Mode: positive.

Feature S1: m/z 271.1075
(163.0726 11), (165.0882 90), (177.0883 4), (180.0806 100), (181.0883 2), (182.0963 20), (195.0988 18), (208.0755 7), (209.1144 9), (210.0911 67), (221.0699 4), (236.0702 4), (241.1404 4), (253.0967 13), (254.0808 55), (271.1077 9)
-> [M+H]+ of C15H14N2O3, probably 10,11-Dihydro-10,11-dihydroxycarbamazepine, NC(=O)N1c2ccccc2C(O)C(O)c2ccccc21. Class: Benzazepines. (p = 0.76). Retention 5.0 min.
Peak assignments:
271.1077 precursor
254.0808 C15H12NO3+ (loss of NH3)
253.0967 C15H13N2O2+ (loss of H2O)
210.0911 C14H12NO+ (loss of CH3NO2)
208.0755 C14H10NO+ (loss of CH5NO2)
182.0963 C13H12N+ (loss of C2H3NO3)
180.0806 C13H10N+ (loss of C2H5NO3)
Possible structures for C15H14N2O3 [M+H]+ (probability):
10,11-Dihydro-10,11-dihydroxycarbamazepine, NC(=O)N1c2ccccc2C(O)C(O)c2ccccc21 76%
NC(=O)N1C2=CC(O)C(O)C=C2C=Cc2ccccc21 6%
something else 18%

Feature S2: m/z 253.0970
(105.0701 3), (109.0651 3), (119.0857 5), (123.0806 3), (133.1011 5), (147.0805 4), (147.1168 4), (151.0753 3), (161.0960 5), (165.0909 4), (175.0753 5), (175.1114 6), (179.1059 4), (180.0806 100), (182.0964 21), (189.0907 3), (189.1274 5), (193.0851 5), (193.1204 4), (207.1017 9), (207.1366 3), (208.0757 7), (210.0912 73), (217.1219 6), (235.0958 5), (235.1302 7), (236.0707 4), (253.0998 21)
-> Tentatively Oxcarbazepine, NC(=O)N1c2ccccc2CC(=O)c2ccccc21 (C15H12N2O2, [M+H]+). Class: Benzazepines. (p = 0.57). Retention 5.0 min.
Peak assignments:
253.0998 precursor
236.0707 C15H10NO2+ (loss of NH3)
210.0912 C14H12NO+ (loss of HNCO)
208.0757 C14H10NO+ (loss of CH3NO)
182.0964 C13H12N+ (loss of C2HNO2)
180.0806 C13H10N+ (loss of C2H3NO2)
175.0753 C11H11O2+ (loss of C4H2N2)
Possible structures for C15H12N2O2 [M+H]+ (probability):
Oxcarbazepine, NC(=O)N1c2ccccc2CC(=O)c2ccccc21 57%
Carbamazepine-10,11-epoxide, NC(=O)N1c2ccccc2C2OC2c2ccccc21 19%
something else 24%

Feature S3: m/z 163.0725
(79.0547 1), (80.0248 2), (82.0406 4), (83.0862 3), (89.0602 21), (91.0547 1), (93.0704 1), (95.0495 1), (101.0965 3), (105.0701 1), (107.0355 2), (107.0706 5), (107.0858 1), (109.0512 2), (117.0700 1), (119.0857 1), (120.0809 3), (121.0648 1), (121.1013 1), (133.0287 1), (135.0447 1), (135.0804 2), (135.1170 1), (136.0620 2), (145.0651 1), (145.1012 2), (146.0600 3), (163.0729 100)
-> Ion formula probably C6H7N6+. Possibly formed in the source. Retention 5.0 min.

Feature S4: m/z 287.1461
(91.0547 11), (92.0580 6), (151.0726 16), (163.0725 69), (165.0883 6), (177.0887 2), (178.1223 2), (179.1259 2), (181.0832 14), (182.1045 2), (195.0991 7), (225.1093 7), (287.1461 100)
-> Ion formula C12H24NaO6+; adduct and structure open. This ion alone may not settle the call. Retention 5.0 min.

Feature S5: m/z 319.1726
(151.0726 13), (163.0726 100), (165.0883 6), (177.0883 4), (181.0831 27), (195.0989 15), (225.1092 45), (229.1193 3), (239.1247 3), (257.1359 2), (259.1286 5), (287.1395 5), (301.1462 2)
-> [M+H]+ of C11H22N6O5; a weak lead is COCN(CO)c1nc(NCO)nc(N(COC)COC)n1 or something close to it. (p = 0.52). Retention 5.0 min.
Peak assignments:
225.1092 C8H13N6O2+ (loss of C3H10O3)
165.0883 C6H9N6+ (loss of C5H14O5)
163.0726 C6H7N6+ (loss of C5H16O5)
Possible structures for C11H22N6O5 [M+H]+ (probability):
COCN(CO)c1nc(NCO)nc(N(COC)COC)n1 30%
COCNc1nc(N(CO)COC)nc(N(CO)COC)n1 24%
something else 46%

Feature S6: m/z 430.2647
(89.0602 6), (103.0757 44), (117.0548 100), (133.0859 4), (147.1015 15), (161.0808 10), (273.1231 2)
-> Tentatively COCCOCCOCCOCCOCCOCCOCCOCC(=O)OC (C18H36O10, [M+NH4]+). Class: Carboxylic acids and derivatives. (p = 0.68). Retention 5.0 min.
Peak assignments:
161.0808 C7H13O4+
147.1015 C7H15O3+
133.0859 C6H13O3+
117.0548 C5H9O3+
103.0757 C5H11O2+
89.0602 C4H9O2+
Possible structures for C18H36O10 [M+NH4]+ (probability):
COCCOCCOCCOCCOCCOCCOCCOCC(=O)OC 68%
COCCOCCOCCOCCOCCOCCOCCOCCC(=O)O 5%
something else 27%

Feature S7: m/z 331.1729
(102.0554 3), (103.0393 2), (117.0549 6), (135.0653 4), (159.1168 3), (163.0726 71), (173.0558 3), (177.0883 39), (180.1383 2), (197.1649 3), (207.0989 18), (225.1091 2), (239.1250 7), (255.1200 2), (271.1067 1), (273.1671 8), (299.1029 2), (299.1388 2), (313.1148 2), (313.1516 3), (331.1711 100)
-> Ion formula probably C12H23N6O5+. This scan alone may not settle the call. (p = 0.71). Retention 5.1 min.
Peak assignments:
331.1711 precursor
273.1671 C10H21N6O3+ (loss of C2H2O2)
239.1250 C9H15N6O2+ (loss of C3H8O3)
177.0883 C7H9N6+ (loss of C5H14O5)
173.0558 C6H9N2O4+ (loss of C6H14N4O)
163.0726 C6H7N6+ (loss of C6H16O5)
135.0653 C5H11O4+ (loss of C7H12N6O)
117.0549 C5H9O3+

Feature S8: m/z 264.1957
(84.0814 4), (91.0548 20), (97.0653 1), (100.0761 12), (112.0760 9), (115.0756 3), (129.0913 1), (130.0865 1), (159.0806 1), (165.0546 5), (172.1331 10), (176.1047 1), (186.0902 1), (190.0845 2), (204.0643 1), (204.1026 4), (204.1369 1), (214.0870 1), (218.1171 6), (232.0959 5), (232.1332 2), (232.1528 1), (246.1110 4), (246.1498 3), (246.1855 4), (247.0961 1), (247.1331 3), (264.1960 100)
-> C16H26NO2+; most likely C16H25NO2 as [M+H]+. No structure assigned. (p = 0.83). Retention 5.1 min.
Peak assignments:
264.1960 precursor
246.1855 C16H24NO+ (loss of H2O)
172.1331 C9H18NO2+ (loss of C7H8)
130.0865 C6H12NO2+ (loss of C10H14)
129.0913 C7H13O2+ (loss of C9H13N)
115.0756 C6H11O2+ (loss of C10H15N)
112.0760 C6H10NO+ (loss of C10H16O)
100.0761 C5H10NO+ (loss of C11H16O)
97.0653 C6H9O+ (loss of C10H17NO)
91.0548 C7H7+ (loss of C9H19NO2)
84.0814 C5H10N+ (loss of C11H16O2)

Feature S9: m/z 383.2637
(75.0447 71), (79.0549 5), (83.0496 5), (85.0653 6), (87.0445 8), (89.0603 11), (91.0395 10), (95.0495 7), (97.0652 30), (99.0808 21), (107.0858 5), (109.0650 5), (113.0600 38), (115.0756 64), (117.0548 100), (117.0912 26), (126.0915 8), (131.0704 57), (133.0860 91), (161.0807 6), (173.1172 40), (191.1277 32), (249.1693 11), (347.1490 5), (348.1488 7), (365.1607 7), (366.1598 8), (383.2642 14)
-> C18H39O8+; most likely C18H38O8 as [M+H]+. No structure assigned. (p = 0.89). Retention 5.1 min.
Peak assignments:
383.2642 precursor
249.1693 C12H25O5+ (loss of C6H14O3)
191.1277 C9H19O4+ (loss of C9H20O4)
173.1172 C9H17O3+
161.0807 C7H13O4+
133.0860 C6H13O3+
131.0704 C6H11O3+
117.0912 C6H13O2+
117.0548 C5H9O3+
115.0756 C6H11O2+
113.0600 C6H9O2+
109.0650 C7H9O+
107.0858 C8H11+
99.0808 C6H11O+
97.0652 C6H9O+
95.0495 C6H7O+
91.0395 C3H7O3+
89.0603 C4H9O2+
87.0445 C4H7O2+
85.0653 C5H9O+
83.0496 C5H7O+
79.0549 C6H7+
75.0447 C3H7O2+

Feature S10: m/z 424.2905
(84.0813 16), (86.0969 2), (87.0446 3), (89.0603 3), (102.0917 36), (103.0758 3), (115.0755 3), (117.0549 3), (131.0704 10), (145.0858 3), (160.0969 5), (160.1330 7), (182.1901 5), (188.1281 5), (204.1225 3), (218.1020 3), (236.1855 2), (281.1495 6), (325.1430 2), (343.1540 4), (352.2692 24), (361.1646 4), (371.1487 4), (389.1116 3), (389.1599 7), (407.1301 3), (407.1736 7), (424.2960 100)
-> By mass alone: 160.1330 C8H18NO2+, 160.0969 C7H14NO3+, 145.0858 C7H13O3+, 131.0704 C6H11O3+, 117.0549 C5H9O3+, 115.0755 C6H11O2+, 103.0758 C5H11O2+, 102.0917 C5H12NO+, 86.0969 C5H12N+. No formula scored well. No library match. Retention 5.1 min.

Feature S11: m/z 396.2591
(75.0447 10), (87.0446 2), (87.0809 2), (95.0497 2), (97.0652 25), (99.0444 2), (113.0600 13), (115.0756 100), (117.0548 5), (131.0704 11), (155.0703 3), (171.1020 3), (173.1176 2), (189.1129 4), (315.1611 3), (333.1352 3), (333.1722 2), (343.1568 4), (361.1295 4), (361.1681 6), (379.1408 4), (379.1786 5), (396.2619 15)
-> C18H38NO8+; most likely C18H34O8 as [M+NH4]+. No structure assigned. (p = 0.84). Retention 5.1 min.
Peak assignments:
396.2619 precursor
131.0704 C6H11O3+
117.0548 C5H9O3+
115.0756 C6H11O2+
113.0600 C6H9O2+
97.0652 C6H9O+
75.0447 C3H7O2+

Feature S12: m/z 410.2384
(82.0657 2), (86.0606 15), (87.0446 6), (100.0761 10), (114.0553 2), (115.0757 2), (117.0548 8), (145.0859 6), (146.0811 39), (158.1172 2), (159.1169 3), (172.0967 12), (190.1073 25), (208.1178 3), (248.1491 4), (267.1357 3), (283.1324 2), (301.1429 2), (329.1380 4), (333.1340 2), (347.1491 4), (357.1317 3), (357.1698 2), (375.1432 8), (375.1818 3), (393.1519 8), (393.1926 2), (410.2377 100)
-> Candidate ion formulas, none certain: C18H36NO9+ (69% of fragment height). If C18H36NO9+: main product ions: 248.1491 C11H22NO5+, 208.1178 C8H18NO5+, 190.1073 C8H16NO4+, 172.0967 C8H14NO3+, 159.1169 C12H15+, 158.1172 C8H16NO2+, 145.0859 C7H13O3+, 117.0548 C5H9O3+, 115.0757 C6H11O2+, 87.0446 C4H7O2+. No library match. Retention 5.2 min.

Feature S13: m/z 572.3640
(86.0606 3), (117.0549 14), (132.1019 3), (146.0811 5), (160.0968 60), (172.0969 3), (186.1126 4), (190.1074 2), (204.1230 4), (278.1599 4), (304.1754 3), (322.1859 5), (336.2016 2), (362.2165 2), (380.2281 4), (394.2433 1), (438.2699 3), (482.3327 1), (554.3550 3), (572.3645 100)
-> Candidate ion formulas, none certain: C26H54NO12+ (93% of fragment height). If C26H54NO12+: fragments: 554.3550 C26H52NO11+, 438.2699 C20H40NO9+, 380.2281 C17H34NO8+, 322.1859 C14H28NO7+, 304.1754 C14H26NO6+, 278.1599 C12H24NO6+, 204.1230 C9H18NO4+, 186.1126 C9H16NO3+, 172.0969 C8H14NO3+, 160.0968 C7H14NO3+, 146.0811 C6H12NO3+, 132.1019 C6H14NO2+, 117.0549 C5H9O3+, 86.0606 C4H8NO+. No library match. Retention 5.2 min.

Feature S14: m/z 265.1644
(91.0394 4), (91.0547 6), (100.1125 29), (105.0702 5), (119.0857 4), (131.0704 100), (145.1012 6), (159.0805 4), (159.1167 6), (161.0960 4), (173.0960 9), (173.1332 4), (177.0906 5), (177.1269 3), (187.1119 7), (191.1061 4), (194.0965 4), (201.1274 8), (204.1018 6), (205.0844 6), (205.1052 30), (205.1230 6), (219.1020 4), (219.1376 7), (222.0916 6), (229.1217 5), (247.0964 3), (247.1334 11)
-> C12H25O6+; most likely C12H24O6 as [M+H]+. No structure assigned. (p = 0.74). Retention 5.3 min.
Peak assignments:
177.0906 C11H13O2+ (loss of CH12O4)
161.0960 C11H13O+ (loss of CH12O5)
145.1012 C11H13+ (loss of CH12O6)
131.0704 C6H11O3+ (loss of C6H14O3)
105.0702 C8H9+ (loss of C4H16O6)
91.0547 C7H7+ (loss of C5H18O6)
Possible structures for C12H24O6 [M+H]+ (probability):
18-Crown-6, C1COCCOCCOCCOCCOCCO1 23%
something else 77%

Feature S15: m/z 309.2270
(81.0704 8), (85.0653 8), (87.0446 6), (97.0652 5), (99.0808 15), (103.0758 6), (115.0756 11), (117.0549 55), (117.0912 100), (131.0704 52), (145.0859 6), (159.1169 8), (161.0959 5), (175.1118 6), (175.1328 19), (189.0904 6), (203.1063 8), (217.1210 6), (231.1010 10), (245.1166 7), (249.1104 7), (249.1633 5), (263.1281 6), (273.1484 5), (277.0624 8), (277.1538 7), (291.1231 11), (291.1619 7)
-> C15H33O6+; most likely C15H32O6 as [M+H]+. No structure assigned. (p = 0.74). Retention 5.4 min.
Peak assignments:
175.1328 C9H19O3+ (loss of C6H14O3)
161.0959 C11H13O+ (loss of C4H20O5)
159.1169 C12H15+ (loss of C3H18O6)
145.0859 C7H13O3+ (loss of C8H20O3)
131.0704 C6H11O3+ (loss of C9H22O3)
117.0912 C6H13O2+ (loss of C9H20O4)
117.0549 C5H9O3+ (loss of C10H24O3)
115.0756 C6H11O2+ (loss of C9H22O4)
103.0758 C5H11O2+
99.0808 C6H11O+
97.0652 C6H9O+
87.0446 C4H7O2+
85.0653 C5H9O+
81.0704 C6H9+
Possible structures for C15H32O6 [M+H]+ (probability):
PPG (5), CC(O)COC(C)COC(C)COC(C)COC(C)CO 13%
CC(O)COC(C)COCC(C)OCC(C)OCC(C)O 3%
something else 84%

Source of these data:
Source given for the study: environmental samples
Mass spectrometer: Q Exactive
Preparation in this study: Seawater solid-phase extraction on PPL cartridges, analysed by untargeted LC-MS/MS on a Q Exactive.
Run details: material: coastal sea water DOM; extract: PPL solid-phase extraction
Project: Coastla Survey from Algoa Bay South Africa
